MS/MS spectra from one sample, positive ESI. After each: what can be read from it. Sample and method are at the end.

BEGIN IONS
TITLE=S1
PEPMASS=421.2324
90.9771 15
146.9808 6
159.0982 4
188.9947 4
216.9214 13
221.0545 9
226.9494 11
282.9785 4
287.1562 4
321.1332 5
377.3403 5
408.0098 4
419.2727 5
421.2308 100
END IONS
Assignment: Tentative composition C18H39NaO7P+. It comes off at 653 s.

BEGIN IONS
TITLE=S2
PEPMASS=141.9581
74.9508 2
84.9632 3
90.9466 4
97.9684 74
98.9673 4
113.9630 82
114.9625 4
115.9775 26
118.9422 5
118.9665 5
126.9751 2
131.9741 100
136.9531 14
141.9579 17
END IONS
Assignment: Likely inorganic or metal-containing ion. Estimated probability 0.80. It comes off at 668 s.

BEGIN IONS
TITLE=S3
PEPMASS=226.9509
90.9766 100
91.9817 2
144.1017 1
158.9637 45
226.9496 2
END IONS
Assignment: Probably not a sample metabolite as such: salt cluster ion, C3HO4F3Na3+. Estimated probability 0.97. It comes off at 662 s.

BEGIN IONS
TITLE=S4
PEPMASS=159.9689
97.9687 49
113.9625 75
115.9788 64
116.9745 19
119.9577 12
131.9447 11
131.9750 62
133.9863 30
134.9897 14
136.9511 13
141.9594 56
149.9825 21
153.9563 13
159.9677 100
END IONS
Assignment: Likely inorganic or metal-containing ion. Estimated probability 0.80. It comes off at 670 s.

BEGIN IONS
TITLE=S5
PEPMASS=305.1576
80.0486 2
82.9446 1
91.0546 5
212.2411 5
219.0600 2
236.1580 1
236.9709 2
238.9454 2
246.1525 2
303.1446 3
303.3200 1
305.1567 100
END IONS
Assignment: By mass alone: 91.0546 C7H7+, 80.0486 C5H6N+. Possible markers: 91.0546 (benzyl or tropylium). It comes off at 659 s.

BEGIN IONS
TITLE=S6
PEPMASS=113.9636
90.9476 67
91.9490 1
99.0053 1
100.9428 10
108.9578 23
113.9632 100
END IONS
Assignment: Probably not a sample metabolite as such: iron adduct ion, FeC2H4NO+. Estimated probability 0.96. It comes off at 669 s.

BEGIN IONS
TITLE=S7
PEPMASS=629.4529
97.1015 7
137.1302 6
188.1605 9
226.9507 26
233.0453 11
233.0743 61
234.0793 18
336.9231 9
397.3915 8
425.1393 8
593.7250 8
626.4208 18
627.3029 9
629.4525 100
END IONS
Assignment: Tentative composition C37H61N2O6+. A better scan would help confirm this. It comes off at 645 s.

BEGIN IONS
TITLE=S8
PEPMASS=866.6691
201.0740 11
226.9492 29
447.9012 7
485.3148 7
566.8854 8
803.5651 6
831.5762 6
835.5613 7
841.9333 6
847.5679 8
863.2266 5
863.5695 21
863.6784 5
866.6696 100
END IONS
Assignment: Tentative composition C48H93NNaO10+. Another ion of the same compound would help confirm this. It comes off at 638 s.

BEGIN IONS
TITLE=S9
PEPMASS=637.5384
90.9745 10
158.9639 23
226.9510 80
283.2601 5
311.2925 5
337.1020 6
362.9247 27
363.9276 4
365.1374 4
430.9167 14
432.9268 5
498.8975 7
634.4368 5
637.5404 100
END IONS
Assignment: Likely inorganic or metal-containing ion. Estimated probability 0.80. It comes off at 651 s.

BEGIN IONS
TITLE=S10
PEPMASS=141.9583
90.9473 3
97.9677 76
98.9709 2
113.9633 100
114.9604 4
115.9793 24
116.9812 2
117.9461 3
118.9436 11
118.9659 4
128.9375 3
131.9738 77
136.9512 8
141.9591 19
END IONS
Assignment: Likely inorganic or metal-containing ion. Estimated probability 0.80. It comes off at 667 s.

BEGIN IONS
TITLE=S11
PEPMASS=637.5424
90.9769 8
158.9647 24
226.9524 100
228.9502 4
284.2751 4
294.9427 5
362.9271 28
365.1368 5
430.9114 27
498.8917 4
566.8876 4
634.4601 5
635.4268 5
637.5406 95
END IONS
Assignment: Likely inorganic or metal-containing ion. Estimated probability 0.80. It comes off at 656 s.

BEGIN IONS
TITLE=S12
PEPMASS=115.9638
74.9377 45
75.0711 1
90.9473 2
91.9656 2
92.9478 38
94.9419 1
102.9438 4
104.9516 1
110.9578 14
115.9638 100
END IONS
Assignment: Likely inorganic or metal-containing ion. Estimated probability 0.80. It comes off at 664 s.

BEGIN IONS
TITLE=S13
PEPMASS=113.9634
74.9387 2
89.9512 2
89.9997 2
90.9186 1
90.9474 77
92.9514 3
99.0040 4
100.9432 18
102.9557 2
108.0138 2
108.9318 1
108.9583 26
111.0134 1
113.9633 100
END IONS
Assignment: Likely inorganic or metal-containing ion. Estimated probability 0.80. It comes off at 666 s.

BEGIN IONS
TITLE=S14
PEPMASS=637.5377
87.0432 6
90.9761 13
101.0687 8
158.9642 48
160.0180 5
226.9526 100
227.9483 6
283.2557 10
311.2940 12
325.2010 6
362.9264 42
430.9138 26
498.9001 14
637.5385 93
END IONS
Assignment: Likely inorganic or metal-containing ion. Estimated probability 0.80. It comes off at 649 s.

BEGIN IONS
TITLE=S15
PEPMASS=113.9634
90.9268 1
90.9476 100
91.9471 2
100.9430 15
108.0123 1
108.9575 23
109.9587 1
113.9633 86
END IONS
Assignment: Likely inorganic or metal-containing ion. Estimated probability 0.80. It comes off at 668 s.

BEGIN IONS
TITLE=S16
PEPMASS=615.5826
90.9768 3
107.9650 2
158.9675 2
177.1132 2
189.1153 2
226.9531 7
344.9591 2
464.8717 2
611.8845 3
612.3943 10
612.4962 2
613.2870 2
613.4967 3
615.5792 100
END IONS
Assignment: Likely inorganic or metal-containing ion. Estimated probability 0.65. It comes off at 646 s.

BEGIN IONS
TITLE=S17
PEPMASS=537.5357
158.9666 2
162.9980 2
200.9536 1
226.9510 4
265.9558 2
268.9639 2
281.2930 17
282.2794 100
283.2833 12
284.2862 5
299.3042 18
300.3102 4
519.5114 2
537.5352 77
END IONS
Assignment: [M+H]+ of C34H68N2O2; a weak lead is N-[2-(hexadecanoylamino)ethyl]hexadecanamide, CCCCCCCCCCCCCCCC(=O)NCCNC(=O)CCCCCCCCCCCCCCC or something close to it. A better scan would help confirm this. Estimated probability 0.70. It comes off at 628 s.
Possible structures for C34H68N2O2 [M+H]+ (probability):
  N-[2-(hexadecanoylamino)ethyl]hexadecanamide, CCCCCCCCCCCCCCCC(=O)NCCNC(=O)CCCCCCCCCCCCCCC (70%)
  something else (30%)

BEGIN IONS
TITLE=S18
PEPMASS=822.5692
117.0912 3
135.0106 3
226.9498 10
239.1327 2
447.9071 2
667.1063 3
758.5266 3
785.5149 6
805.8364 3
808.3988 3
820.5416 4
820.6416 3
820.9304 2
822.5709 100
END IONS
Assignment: By mass alone: 117.0912 C6H13O2+. It comes off at 656 s.

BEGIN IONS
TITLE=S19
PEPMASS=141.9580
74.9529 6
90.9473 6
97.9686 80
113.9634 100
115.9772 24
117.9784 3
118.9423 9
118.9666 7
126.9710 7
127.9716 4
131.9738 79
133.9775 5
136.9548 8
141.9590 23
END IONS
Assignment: Likely inorganic or metal-containing ion. Estimated probability 0.80. It comes off at 669 s.

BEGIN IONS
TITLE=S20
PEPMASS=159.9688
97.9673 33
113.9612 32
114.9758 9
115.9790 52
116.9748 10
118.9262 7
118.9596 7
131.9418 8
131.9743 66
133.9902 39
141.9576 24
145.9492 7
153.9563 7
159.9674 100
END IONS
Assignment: Likely inorganic or metal-containing ion. Estimated probability 0.80. It comes off at 669 s.

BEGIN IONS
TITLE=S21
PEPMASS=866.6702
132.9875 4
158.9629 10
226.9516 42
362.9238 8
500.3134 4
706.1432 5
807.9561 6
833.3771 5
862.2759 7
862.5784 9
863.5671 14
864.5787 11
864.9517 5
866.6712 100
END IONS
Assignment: Tentative composition C48H93NNaO10+. Another ion of the same compound would help confirm this. It comes off at 637 s.

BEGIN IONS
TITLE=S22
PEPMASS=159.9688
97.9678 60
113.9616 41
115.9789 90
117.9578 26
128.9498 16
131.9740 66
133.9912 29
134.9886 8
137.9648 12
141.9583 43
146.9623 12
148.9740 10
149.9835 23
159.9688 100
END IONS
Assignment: Likely inorganic or metal-containing ion. Estimated probability 0.80. It comes off at 667 s.

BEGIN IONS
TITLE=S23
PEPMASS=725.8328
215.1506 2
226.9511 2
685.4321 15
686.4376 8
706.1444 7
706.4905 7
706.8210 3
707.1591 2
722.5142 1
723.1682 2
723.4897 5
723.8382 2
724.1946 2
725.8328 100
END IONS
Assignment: Unassigned. It comes off at 645 s.

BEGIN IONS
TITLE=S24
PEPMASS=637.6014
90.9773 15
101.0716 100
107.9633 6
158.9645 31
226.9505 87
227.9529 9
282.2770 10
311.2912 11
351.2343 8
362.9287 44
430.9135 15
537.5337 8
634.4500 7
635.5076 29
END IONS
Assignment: Likely inorganic or metal-containing ion. Estimated probability 0.80. It comes off at 627 s.

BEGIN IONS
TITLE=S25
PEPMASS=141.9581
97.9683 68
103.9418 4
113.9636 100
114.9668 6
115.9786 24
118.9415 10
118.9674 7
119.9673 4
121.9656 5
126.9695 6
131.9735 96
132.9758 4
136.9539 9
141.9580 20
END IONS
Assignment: Likely inorganic or metal-containing ion. Estimated probability 0.80. It comes off at 666 s.

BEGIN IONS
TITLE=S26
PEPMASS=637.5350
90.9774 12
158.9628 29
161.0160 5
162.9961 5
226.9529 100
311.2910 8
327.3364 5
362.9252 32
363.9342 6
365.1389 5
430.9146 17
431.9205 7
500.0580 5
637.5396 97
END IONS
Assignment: Likely inorganic or metal-containing ion. Estimated probability 0.80. It comes off at 652 s.

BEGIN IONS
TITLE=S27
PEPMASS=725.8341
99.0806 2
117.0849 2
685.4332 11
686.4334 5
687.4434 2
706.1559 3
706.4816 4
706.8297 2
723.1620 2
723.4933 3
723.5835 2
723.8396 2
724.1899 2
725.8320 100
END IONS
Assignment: By mass alone: 99.0806 C6H11O+. It comes off at 646 s.

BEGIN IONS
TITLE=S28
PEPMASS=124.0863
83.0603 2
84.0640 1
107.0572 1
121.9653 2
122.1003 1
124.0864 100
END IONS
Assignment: Tentative composition C6H10N3+. It comes off at 660 s.

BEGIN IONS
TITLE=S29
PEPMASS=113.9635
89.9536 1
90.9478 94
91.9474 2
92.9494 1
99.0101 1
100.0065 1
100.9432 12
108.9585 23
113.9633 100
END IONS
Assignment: Likely inorganic or metal-containing ion. Estimated probability 0.80. It comes off at 667 s.

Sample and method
Species: Homo sapiens
Instrument: maXis
Material: feces
Data set: Danone fermentation study
